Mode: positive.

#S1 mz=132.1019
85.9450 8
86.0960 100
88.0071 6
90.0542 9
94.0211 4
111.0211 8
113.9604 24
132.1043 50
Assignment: Neutral losses: CH2O2 to 86.0960. Fragments with one fitting formula: 90.0542 C3H8NO2+, 86.0960 C5H12N+. Often a marker: 86.0960 (leucine or isoleucine immonium); isomers are possible. Formula candidates: C6H14NO2+ 0.36. Retention time: 3.0 min.

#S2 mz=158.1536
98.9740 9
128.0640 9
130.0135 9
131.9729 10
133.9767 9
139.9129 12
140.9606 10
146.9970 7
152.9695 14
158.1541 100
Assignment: Ion formula probably C9H20NO+. Retention time: 3.0 min.

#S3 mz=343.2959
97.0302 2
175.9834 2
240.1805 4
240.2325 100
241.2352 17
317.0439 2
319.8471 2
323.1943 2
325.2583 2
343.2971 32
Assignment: The ion is C19H39N2O3+. A better scan would help confirm this. Retention time: 3.0 min.
Annotated peaks: 240.2325 C15H30NO+ | 343.2971 C19H39N2O3+ precursor

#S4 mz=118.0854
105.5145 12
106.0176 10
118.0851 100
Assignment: Ion formula probably C5H12NO2+. A better scan would help confirm this. Retention time: 3.1 min.

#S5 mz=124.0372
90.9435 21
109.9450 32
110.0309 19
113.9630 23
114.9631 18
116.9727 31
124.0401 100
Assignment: Likely inorganic or metal-containing ion. A better scan would help confirm this. Retention time: 3.1 min.

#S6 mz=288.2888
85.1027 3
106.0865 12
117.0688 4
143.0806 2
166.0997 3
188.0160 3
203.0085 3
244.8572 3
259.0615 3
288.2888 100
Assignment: The ion is C17H38NO2+. Retention time: 3.1 min.

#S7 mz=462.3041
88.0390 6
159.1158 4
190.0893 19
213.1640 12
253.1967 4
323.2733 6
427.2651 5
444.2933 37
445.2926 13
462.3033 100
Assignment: Ion formula probably C27H44NO3S+. Retention time: 3.2 min.
Annotated peaks: 88.0390 C3H6NO2+ | 159.1158 C12H15+ | 190.0893 C8H16NO2S+ | 213.1640 C16H21+ | 253.1967 C16H29S+ | 427.2651 C27H39O2S+ (loss of H2O + NH3) | 444.2933 C27H42NO2S+ (loss of H2O) | 462.3033 C27H44NO3S+ precursor

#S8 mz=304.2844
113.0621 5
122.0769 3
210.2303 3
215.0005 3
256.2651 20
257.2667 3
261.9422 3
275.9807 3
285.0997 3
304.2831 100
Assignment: Ion formula probably C17H38NO3+. Retention time: 3.3 min.

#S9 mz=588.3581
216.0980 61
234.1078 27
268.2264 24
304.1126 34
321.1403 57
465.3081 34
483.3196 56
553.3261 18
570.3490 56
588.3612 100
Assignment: Ion C27H50N5O9+, likely [M+H]+ of C27H49N5O9; structure open. Retention time: 3.4 min.
Annotated peaks: 216.0980 C8H14N3O4+ | 234.1078 C8H16N3O5+ | 268.2264 C16H30NO2+ | 321.1403 C11H21N4O7+ | 465.3081 C24H41N4O5+ | 570.3490 C27H48N5O8+ (loss of H2O) | 588.3612 C27H50N5O9+ precursor
Possible structures for C27H49N5O9 [M+H]+ (probability): CCCCCCCCCCCCCC(=O)NCC(=O)NC(CO)C(=O)NC(CCC(N)=O)C(=O)NC(CO)C(=O)O (in silico), p=0.10 | not listed, p=0.90

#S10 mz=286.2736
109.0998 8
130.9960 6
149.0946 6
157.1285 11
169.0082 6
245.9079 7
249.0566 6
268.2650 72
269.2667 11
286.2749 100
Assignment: The ion is C17H36NO2+. Retention time: 3.4 min.

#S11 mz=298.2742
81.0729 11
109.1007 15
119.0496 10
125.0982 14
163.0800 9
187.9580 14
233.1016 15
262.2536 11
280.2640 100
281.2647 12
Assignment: Ion C18H36NO2+, likely [M+H]+ of C18H35NO2; structure open. Retention time: 3.4 min.
Annotated peaks: 109.1007 C8H13+ | 262.2536 C18H32N+ (loss of 2 H2O) | 280.2640 C18H34NO+ (loss of H2O)

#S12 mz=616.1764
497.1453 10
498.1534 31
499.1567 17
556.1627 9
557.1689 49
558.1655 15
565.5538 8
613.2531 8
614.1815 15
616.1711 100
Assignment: No annotation. Retention time: 3.6 min.

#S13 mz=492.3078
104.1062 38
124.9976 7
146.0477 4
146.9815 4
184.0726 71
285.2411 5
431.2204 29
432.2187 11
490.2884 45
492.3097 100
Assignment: A weak lead: LPC 16:2, C24H46NO7P, [M+H]+. Retention time: 3.6 min.
Annotated peaks: 104.1062 C5H14NO+ | 184.0726 C5H15NO4P+ | 285.2411 C17H33O3+ | 492.3097 C24H47NO7P+ precursor

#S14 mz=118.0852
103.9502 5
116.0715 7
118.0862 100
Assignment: Ion formula probably C5H12NO2+. A better scan would help confirm this. Retention time: 3.7 min.

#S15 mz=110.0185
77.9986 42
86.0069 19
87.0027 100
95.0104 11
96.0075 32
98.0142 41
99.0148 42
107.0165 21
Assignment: Probably not a sample metabolite as such: magnesium adduct ion, MgC2H7O2Na+. Retention time: 3.7 min.

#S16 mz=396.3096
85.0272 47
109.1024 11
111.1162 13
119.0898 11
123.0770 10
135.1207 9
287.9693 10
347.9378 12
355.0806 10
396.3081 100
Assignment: Ion formula probably C23H42NO4+. Retention time: 3.7 min.

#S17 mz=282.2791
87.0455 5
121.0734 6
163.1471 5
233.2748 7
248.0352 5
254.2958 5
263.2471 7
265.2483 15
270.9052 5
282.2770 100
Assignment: Ion formula probably C18H36NO+. Retention time: 3.8 min.

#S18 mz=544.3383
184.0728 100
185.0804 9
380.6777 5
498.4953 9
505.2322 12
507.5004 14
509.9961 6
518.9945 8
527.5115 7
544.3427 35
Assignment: Probably LPC 20:4, C28H50NO7P, as [M+H]+. Retention time: 4.0 min.
Annotated peaks: 184.0728 C5H15NO4P+ | 185.0804 C9H13O4+ | 544.3427 C28H51NO7P+ precursor

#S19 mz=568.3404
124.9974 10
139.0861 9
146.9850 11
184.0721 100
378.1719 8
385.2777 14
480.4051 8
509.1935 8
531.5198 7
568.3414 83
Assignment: A weak lead: LPC 22:6, C30H50NO7P, [M+H]+. Retention time: 4.0 min.
Annotated peaks: 184.0721 C5H15NO4P+ | 385.2777 C28H35N+• | 568.3414 C30H51NO7P+ precursor

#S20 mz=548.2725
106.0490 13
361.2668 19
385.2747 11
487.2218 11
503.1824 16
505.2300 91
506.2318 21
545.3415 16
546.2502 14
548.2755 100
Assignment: A weak lead: LPE 22:6, C27H44NO7P, [M+Na]+. This ion alone may not settle the call. Retention time: 4.0 min.
Annotated peaks: 106.0490 C3H8NO3+ | 385.2747 C25H37O3+ | 487.2218 C25H37NaO6P+ (loss of C2H7NO) | 505.2300 C25H39NaO7P+ (loss of C2H5N) | 548.2755 C27H44NNaO7P+ precursor

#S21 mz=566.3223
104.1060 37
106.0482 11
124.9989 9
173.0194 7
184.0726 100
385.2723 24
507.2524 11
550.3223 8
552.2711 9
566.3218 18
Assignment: Ion formula probably C28H50NNaO7P+. This ion alone may not settle the call. Retention time: 4.1 min.
Annotated peaks: 104.1060 C5H14NO+ | 566.3218 C28H50NNaO7P+ precursor

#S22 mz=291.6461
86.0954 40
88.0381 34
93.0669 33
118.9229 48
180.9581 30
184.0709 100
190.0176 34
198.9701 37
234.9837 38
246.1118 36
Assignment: Fragments with one fitting formula: 88.0381 C3H6NO2+, 86.0954 C5H12N+. Retention time: 4.1 min.

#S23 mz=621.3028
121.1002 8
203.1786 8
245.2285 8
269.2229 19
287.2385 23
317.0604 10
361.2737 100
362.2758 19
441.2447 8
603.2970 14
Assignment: Probably LPI 20:4, C29H49O12P, as [M+H]+. Retention time: 4.1 min.
Annotated peaks: 121.1002 C9H13+ | 203.1786 C15H23+ | 361.2737 C23H37O3+ | 441.2447 C23H37O8+

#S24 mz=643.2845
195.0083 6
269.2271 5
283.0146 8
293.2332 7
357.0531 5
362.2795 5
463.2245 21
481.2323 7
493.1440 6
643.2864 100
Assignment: The ion is C29H49NaO12P+. This ion alone may not settle the call. Retention time: 4.1 min.
Annotated peaks: 269.2271 C20H29+ | 293.2332 C15H33O5+ | 357.0531 C9H19NaO11P+ | 643.2864 C29H49NaO12P+ precursor

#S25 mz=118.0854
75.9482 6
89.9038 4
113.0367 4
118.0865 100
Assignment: Ion formula probably C5H12NO2+. A better scan would help confirm this. Retention time: 4.2 min.

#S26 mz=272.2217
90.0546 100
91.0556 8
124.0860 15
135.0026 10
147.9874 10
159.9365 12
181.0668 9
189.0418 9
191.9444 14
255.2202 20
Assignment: Ion C15H30NO3+, likely [M+H]+ of C15H29NO3; structure open. Class: Carboxylic acids and derivatives. Retention time: 4.2 min.
Annotated peaks: 90.0546 C3H8NO2+
Possible structures for C15H29NO3 [M+H]+ (probability): N-Dodecanoyl-N-methylglycine, CCCCCCCCCCCC(=O)N(C)CC(=O)O, p=0.13 | 2-(dodecanoylamino)propanoic acid, CCCCCCCCCCCC(=O)NC(C)C(=O)O, p=0.05 | not listed, p=0.82

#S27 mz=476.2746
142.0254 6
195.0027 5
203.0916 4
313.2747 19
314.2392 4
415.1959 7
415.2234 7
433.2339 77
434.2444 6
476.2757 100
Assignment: A weak lead: LPE 16:0, C21H44NO7P, [M+Na]+. Retention time: 4.3 min.
Annotated peaks: 195.0027 C3H9NaO6P+ | 313.2747 C19H37O3+ | 433.2339 C19H39NaO7P+ (loss of C2H5N) | 476.2757 C21H44NNaO7P+ precursor

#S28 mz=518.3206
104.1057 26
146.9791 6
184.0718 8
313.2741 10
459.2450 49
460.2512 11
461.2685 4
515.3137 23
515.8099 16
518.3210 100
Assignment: Probably LPC 16:0, C24H50NO7P, as [M+Na]+. Retention time: 4.3 min.
Annotated peaks: 104.1057 C5H14NO+ | 313.2741 C19H37O3+ | 459.2450 C21H41NaO7P+ (loss of C3H9N) | 518.3210 C24H50NNaO7P+ precursor

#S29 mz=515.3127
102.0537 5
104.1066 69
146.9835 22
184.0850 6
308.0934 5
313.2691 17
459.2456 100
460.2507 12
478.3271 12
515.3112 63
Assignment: Fragments with one fitting formula: 104.1066 C5H14NO+, 102.0537 C4H8NO2+. Often a marker: 104.1066 (choline); isomers are possible. Retention time: 4.4 min.

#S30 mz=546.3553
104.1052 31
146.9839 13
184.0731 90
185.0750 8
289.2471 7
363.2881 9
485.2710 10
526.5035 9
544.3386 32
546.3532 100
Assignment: A weak lead: LPC 20:3, C28H52NO7P, [M+H]+. Retention time: 4.4 min.
Annotated peaks: 146.9839 C4H4O4P+ | 184.0731 C5H15NO4P+ | 363.2881 C23H39O3+ | 546.3532 C28H53NO7P+ precursor

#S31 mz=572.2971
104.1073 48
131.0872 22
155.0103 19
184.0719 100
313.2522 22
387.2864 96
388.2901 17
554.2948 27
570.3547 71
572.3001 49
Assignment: Ion formula probably C28H47NO9P+. Retention time: 4.5 min.
Annotated peaks: 104.1073 C5H14NO+ | 155.0103 C3H8O5P+ | 184.0719 C5H15NO4P+ | 313.2522 C22H33O+ | 387.2864 C25H39O3+ | 572.3001 C28H47NO9P+ precursor

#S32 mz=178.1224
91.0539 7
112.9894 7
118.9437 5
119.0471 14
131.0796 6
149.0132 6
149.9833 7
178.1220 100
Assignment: The ion is C11H16NO+. Retention time: 4.5 min.

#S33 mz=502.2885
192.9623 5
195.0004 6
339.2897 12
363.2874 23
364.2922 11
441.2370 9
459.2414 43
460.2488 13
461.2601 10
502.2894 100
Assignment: The ion is C23H46NNaO7P+. Retention time: 4.5 min.

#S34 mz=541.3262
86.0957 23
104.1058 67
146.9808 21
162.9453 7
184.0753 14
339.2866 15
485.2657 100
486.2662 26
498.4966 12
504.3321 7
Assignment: Fragments with one fitting formula: 104.1058 C5H14NO+, 86.0957 C5H12N+. Often a marker: 104.1058 (choline); isomers are possible. Retention time: 4.6 min.

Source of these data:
Organism or sample type: Mus musculus
Acquired on: maXis
Preparation in this study: Tissue and fecal extracts in solvent, with extraction solvent blanks, pooled QC and dilution series; LC-MS on a maXis QTOF.
Title: CalTech murine model autism study
Repository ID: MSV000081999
